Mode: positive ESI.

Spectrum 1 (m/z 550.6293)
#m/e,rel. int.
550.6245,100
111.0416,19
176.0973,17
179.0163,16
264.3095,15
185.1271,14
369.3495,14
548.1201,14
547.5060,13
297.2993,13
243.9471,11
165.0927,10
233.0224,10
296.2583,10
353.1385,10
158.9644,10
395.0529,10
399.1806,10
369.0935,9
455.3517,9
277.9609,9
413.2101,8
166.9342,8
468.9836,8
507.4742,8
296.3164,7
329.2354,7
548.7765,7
Best ion formula, uncertain: C38H80N+. A better scan would help confirm this. Much of the strong signal is not assigned to this ion. Retention 12.5 min.

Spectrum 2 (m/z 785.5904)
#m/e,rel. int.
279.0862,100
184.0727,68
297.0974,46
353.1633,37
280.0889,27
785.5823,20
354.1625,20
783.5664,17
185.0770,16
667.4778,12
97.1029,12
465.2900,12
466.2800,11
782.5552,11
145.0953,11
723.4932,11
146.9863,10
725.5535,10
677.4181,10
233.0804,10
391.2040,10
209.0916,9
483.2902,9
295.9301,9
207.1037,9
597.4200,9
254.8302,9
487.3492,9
Best ion formula, uncertain: C44H83NO8P+. What was isolated is the M+1 isotope of that ion. Retention 12.5 min.

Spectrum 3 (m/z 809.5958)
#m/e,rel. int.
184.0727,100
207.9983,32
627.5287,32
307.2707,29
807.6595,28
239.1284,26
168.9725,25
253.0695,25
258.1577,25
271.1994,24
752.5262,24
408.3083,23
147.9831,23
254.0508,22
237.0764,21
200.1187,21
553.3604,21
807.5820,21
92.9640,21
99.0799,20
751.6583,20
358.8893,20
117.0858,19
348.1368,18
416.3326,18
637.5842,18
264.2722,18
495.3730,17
Best ion formula, uncertain: C46H83NO8P+. What was isolated is the M+1 isotope of that ion. Retention 12.7 min.

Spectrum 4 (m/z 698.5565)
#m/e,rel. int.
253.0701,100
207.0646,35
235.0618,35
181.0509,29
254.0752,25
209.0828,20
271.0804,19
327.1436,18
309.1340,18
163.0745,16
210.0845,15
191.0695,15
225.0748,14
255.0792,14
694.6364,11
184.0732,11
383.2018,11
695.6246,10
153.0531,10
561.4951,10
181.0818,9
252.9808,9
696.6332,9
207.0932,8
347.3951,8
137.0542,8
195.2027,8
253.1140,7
Best ion formula, uncertain: C40H76NO8+. A better scan would help confirm this. Estimated probability 0.72. Retention 12.8 min.
Peaks: 153.0531: C8H9O3+ | 163.0745: C10H11O2+ | 191.0695: C11H11O3+ | 207.0646: C11H11O4+ | 225.0748: C11H13O5+ | 253.0701: C12H13O6+ | 271.0804: C12H15O7+ | 309.1340: C16H21O6+ | 327.1436: C16H23O7+

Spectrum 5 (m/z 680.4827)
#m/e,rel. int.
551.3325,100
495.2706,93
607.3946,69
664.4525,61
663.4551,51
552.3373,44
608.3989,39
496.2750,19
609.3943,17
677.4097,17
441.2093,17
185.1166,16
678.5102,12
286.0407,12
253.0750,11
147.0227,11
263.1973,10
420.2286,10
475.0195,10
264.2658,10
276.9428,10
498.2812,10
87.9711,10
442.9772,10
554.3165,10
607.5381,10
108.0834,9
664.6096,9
Best ion formula, uncertain: C42H67NO4P+. Retention 12.8 min.

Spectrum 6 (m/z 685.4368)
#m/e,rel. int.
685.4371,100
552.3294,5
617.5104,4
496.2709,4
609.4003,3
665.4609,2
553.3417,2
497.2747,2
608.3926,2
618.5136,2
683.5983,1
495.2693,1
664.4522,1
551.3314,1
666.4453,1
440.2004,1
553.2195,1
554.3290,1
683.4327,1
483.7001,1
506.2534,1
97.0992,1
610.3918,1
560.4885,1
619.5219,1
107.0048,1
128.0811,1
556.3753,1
Best ion formula, uncertain: C42H63NaO4P+. Another ion of the same compound would help confirm this. Retention 12.9 min.

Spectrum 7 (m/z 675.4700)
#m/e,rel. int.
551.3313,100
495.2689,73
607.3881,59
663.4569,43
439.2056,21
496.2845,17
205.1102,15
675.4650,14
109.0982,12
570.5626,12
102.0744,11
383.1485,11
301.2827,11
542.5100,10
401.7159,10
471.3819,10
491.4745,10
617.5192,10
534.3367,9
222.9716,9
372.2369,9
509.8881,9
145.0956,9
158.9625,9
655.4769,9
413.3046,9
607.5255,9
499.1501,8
Low-mass fragments fit 145.0956 C6H13N2O2+. No formula scored well. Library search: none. Retention 13.0 min.

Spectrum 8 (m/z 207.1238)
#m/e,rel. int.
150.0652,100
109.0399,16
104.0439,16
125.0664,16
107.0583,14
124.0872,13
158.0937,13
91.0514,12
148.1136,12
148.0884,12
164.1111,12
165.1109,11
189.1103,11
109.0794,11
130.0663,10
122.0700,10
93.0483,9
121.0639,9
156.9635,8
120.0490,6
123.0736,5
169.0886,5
Best ion formula, uncertain: C10H15N4O+. The call may need more than this one scan. Retention 13.1 min.

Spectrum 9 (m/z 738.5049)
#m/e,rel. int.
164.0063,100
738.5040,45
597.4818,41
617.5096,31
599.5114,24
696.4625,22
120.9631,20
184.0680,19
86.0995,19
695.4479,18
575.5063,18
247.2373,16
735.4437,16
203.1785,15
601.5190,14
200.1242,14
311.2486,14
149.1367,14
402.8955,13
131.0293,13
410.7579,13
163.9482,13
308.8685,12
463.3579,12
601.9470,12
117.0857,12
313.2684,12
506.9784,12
Best ion formula, uncertain: C39H74NNaO8P+. Class: Glycerophospholipids. Estimated probability 0.58. Retention 13.1 min.
Peaks: 164.0063: C2H8NNaO4P+ | 200.1242: C8H19NNaO3+ | 203.1785: C15H23+ | 575.5063: C37H67O4+ loss of C2H7NNaO4P | 597.4818: C37H66NaO4+ loss of C2H8NO4P | 617.5096: C37H70NaO5+ loss of C2H4NO3P | 738.5040: C39H74NNaO8P+ (precursor)

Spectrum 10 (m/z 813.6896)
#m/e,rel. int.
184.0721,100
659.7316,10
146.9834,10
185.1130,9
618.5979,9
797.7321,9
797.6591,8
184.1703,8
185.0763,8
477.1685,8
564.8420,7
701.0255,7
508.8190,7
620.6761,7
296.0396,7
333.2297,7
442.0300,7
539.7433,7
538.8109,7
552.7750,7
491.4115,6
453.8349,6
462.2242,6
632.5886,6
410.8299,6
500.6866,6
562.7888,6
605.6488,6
A weak lead: SM 42:2;O2, C47H93N2O6P, [M+H]+. A better scan would help confirm this. Estimated probability 0.67. Retention 13.4 min.
Peaks: 146.9834: C4H4O4P+ | 184.1703: C11H22NO+

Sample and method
Organism listed for the study: Homo sapiens
Acquired on: maXis
Preparation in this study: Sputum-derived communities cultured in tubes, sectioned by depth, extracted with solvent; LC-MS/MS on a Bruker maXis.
Treatment: tobramycin
Material: sputum culture section
Data set: 3D WinCF Tubes
Tags: cystic fibrosis
